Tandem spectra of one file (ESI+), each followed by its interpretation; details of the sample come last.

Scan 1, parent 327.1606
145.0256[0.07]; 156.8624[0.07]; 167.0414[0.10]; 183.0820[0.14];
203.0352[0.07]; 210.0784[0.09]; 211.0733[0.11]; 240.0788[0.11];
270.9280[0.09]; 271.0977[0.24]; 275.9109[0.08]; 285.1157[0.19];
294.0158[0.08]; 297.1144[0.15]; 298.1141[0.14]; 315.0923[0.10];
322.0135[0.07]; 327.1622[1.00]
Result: Precursor loses C4H8 to 271.0977. RT = 7.2 min

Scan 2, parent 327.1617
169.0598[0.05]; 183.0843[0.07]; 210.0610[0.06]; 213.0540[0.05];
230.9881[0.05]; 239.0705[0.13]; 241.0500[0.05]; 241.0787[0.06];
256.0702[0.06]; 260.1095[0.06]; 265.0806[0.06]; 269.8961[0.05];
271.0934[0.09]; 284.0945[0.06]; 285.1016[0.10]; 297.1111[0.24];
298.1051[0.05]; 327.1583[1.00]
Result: The ion is C20H23O4+. This scan alone may not settle the call. RT = 6.7 min

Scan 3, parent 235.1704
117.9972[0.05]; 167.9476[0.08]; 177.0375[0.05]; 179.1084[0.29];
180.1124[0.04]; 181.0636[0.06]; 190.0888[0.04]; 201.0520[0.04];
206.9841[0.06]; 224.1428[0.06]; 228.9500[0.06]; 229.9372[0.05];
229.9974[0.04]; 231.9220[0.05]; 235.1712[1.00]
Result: The ion is C15H23O2+. This scan alone may not settle the call. RT = 7.1 min

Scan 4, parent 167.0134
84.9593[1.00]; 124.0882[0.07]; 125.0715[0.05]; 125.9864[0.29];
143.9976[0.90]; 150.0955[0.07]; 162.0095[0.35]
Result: Likely inorganic or metal-containing ion. RT = 7.4 min

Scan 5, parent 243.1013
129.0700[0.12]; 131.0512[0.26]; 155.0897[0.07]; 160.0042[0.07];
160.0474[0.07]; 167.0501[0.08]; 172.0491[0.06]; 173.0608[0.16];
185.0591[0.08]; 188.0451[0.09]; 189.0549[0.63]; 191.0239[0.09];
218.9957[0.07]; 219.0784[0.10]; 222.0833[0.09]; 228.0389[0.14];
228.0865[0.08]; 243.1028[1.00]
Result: Tentative composition C15H15O3+. RT = 7.5 min

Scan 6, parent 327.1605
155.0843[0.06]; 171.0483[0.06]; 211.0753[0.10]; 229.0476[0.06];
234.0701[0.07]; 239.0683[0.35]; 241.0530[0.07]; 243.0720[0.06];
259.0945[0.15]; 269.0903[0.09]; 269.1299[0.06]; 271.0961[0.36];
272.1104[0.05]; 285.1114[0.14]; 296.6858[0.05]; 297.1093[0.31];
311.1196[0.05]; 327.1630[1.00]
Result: Ranked ion formulas (unconfirmed): C20H23O4+ 0.51. Assuming C20H23O4+: assigned ions: 297.1093 C18H17O4+, 285.1114 C17H17O4+, 271.0961 C16H15O4+, 259.0945 C15H15O4+, 239.0683 C15H11O3+, 229.0476 C13H9O4+, 211.0753 C14H11O2+, 155.0843 C12H11+. Precursor loses C3H6 to 285.1114, C4H8 to 271.0961. RT = 6.7 min

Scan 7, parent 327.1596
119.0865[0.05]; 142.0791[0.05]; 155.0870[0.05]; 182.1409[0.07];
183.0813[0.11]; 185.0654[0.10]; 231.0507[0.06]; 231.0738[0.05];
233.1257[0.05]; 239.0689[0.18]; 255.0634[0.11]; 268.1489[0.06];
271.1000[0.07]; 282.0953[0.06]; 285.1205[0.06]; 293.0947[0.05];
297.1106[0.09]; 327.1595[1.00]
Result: Tentative composition C20H23O4+. RT = 7.3 min

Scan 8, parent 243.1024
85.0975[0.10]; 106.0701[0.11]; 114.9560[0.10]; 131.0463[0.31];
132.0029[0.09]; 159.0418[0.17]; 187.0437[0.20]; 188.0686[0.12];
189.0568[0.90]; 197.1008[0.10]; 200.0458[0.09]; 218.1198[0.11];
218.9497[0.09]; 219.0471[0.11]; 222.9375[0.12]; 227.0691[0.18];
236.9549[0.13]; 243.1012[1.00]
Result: Tentative composition C15H15O3+. Much of the strong signal is not assigned to this ion. RT = 7.5 min

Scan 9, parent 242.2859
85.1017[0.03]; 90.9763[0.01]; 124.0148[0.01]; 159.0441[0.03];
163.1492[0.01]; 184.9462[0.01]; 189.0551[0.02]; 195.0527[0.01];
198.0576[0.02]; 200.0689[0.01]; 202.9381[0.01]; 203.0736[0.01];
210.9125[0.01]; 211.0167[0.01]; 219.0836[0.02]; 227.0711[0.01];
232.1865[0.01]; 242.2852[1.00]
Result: The ion is C16H36N+. This scan alone may not settle the call. RT = 7.4 min

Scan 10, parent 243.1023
79.0542[0.08] C6H7+; 84.0571[0.08]; 127.1085[0.08]; 131.0471[0.19];
159.0457[0.20]; 169.0932[0.14]; 172.0830[0.08]; 186.0312[0.17];
187.0402[0.12] C11H7O3+ loss of C4H8; 189.0549[0.88] C11H9O3+ loss of C4H6; 190.0586[0.14]; 193.8164[0.13];
199.0433[0.07]; 199.0759[0.13] C13H11O2+ loss of C2H4O; 201.0541[0.14] C12H9O3+ loss of C3H6; 210.0672[0.14];
213.1015[0.14]; 243.1020[1.00] C15H15O3+ precursor
Result: Tentative composition C15H15O3+. RT = 6.8 min

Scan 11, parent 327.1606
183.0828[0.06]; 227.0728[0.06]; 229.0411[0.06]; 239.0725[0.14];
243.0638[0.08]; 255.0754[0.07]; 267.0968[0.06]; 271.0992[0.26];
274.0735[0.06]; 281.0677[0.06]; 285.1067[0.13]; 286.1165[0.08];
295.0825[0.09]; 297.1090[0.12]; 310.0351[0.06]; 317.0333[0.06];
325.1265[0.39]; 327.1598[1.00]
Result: Tentative composition C20H23O4+. This scan alone may not settle the call. RT = 6.6 min

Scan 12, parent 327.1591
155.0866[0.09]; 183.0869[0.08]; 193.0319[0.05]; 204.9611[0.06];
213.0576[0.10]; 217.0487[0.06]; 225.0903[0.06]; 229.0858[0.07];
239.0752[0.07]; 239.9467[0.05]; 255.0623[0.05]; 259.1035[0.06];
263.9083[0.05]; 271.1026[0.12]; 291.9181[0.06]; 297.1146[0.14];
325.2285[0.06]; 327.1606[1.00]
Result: Likely formula C20H22O4 ([M+H]+, ion C20H23O4+). RT = 7.2 min

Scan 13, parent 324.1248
149.0257[0.02]; 255.0644[0.04] C15H11O4+ loss of C4H7N; 259.0938[0.02] C15H15O4+ loss of C4H3N; 266.0846[0.03];
268.0551[0.04]; 271.0951[0.03] C16H15O4+ loss of C3H3N; 272.0809[0.03]; 281.0786[0.09] C17H13O4+ loss of C2H5N;
282.0807[0.05]; 285.1121[0.04] C17H17O4+ loss of C2HN; 292.0944[0.02] C18H14NO3+ loss of CH4O; 294.0757[0.34] C17H12NO4+ loss of C2H6;
295.0845[0.05]; 297.1155[0.05]; 299.0945[0.03]; 303.0516[0.02];
309.0994[0.04]; 324.1241[1.00] C19H18NO4+ precursor
Result: Tentative composition C19H18NO4+. This scan alone may not settle the call. RT = 6.6 min

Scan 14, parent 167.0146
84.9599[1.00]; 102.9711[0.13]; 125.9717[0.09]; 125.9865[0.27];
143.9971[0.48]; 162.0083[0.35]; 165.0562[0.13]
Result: Likely manganese adduct ion: MnC6H10NO+. RT = 7.4 min

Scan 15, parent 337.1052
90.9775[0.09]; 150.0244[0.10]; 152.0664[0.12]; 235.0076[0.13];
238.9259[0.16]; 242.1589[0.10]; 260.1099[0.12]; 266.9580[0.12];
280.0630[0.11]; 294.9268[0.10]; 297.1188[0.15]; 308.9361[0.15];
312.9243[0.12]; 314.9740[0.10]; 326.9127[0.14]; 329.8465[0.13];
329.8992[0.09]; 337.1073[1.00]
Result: Tentative composition C18H18NaO5+. Another ion of the same compound would help confirm this. Much of the strong signal is not assigned to this ion. RT = 7.1 min

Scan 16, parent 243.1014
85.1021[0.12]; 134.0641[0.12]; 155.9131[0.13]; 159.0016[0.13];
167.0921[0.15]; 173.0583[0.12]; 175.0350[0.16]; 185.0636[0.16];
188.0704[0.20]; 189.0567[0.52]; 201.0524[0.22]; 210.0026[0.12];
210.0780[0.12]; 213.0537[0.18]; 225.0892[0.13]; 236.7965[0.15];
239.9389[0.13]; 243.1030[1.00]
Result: Tentative composition C15H15O3+. RT = 7.3 min

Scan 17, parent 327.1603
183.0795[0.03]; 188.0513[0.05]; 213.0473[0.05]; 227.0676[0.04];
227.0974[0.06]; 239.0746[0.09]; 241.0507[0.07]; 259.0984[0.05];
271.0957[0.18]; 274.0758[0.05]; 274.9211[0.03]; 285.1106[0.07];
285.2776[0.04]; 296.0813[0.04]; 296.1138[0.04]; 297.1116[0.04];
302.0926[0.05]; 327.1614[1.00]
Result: The ion is C20H23O4+. This scan alone may not settle the call. RT = 6.7 min

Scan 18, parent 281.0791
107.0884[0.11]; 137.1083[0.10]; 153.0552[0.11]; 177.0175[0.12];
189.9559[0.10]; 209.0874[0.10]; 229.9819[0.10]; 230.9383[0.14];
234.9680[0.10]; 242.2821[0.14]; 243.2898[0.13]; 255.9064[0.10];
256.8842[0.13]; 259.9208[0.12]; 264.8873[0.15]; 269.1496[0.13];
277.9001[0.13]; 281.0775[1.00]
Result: The ion is C15H14NaO4+. Another ion of the same compound would help confirm this. Much of the strong signal is not assigned to this ion. RT = 7.4 min

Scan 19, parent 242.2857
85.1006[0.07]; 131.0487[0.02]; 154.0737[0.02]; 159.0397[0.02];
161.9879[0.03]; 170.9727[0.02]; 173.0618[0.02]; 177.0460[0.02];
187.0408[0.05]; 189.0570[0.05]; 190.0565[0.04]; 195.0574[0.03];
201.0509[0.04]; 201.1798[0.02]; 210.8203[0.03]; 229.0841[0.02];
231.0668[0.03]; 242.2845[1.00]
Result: Tentative composition C16H36N+. This scan alone may not settle the call. RT = 7.3 min

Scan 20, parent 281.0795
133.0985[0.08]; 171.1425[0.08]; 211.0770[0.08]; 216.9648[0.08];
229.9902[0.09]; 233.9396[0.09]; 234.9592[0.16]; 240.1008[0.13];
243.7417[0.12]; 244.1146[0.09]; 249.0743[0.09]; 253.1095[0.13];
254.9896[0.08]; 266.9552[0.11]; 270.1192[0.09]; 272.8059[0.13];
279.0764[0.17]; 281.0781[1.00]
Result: Tentative composition C15H14NaO4+. Another ion of the same compound would help confirm this. RT = 6.9 min

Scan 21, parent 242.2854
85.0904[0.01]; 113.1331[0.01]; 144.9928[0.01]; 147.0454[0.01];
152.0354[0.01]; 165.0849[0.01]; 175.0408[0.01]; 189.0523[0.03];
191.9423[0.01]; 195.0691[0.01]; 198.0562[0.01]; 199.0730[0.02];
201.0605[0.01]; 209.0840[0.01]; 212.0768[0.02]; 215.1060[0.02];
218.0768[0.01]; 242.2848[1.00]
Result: Tentative composition C16H36N+. This scan alone may not settle the call. RT = 7.4 min

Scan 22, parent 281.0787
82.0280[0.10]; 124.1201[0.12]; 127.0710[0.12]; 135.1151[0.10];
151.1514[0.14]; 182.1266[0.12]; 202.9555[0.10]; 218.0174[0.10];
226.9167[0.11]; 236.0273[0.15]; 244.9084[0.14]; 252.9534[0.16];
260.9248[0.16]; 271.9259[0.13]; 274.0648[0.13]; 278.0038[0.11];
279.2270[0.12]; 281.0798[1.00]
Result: The ion is C15H14NaO4+. Another ion of the same compound would help confirm this. Much of the strong signal is not assigned to this ion. RT = 7.3 min

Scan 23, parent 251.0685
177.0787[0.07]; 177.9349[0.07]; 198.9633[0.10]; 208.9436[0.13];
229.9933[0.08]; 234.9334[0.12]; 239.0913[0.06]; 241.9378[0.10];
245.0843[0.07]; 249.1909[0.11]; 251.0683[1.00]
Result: The ion is C14H12NaO3+. Another ion of the same compound would help confirm this. RT = 7.3 min

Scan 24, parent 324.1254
241.0866[0.05] C15H13O3+ loss of C4H5NO; 251.0634[0.04]; 268.0618[0.07] C15H10NO4+ loss of C4H8; 271.0910[0.06];
272.0710[0.04] C18H10NO2+ loss of CH8O2; 273.0767[0.04]; 281.0779[0.18] C17H13O4+ loss of C2H5N; 281.2677[0.05];
282.0770[0.06] C16H12NO4+ loss of C3H6; 285.1155[0.09]; 290.0817[0.10] C18H12NO3+ loss of CH6O; 294.0767[0.38] C17H12NO4+ loss of C2H6;
295.0776[0.11]; 297.1191[0.06]; 299.0892[0.06]; 309.1027[0.07];
322.1675[0.04]; 324.1251[1.00] C19H18NO4+ precursor
Result: Tentative composition C19H18NO4+. This scan alone may not settle the call. RT = 6.6 min

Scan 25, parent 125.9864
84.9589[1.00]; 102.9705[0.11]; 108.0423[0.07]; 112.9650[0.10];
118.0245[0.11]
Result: Likely calcium adduct ion: CaC3H4NO2+. This scan alone may not settle the call. RT = 7.3 min

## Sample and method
Organism or sample type: Citrus sinensis
Acquired on: maXis 4G
Preparation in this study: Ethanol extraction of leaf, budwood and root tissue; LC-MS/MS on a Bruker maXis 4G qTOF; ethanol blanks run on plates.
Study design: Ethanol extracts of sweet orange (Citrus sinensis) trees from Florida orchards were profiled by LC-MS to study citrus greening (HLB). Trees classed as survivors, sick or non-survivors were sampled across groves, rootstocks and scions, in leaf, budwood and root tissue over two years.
Run details: strain: Parson Brown scion; material: Budwood; disease rating: 3; health: Non-Survivor; extract: ethanol; genotype: rootstock Sour Orange; setting: orchard grove
Study: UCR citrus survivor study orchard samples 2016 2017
